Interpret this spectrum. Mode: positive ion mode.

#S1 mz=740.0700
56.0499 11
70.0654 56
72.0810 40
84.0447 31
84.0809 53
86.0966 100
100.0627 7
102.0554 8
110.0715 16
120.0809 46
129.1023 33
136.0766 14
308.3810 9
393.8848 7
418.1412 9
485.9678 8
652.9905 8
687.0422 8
Fragments with one fitting formula: 129.1023 C6H13N2O+, 120.0809 C8H10N+, 110.0715 C5H8N3+, 102.0554 C4H8NO2+, 86.0966 C5H12N+, 84.0809 C5H10N+, 84.0447 C4H6NO+, 72.0810 C4H10N+, 70.0654 C4H8N+, 56.0499 C3H6N+. tR 343 s.

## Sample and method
Source: Mus musculus
Mass spectrometer: Q Exactive
Material: ileum
Method: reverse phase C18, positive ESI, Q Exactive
Extract: methanol-water (1:1)
Project: ABX 3D Mouse Plates 1-16
Tags: 3DMouse
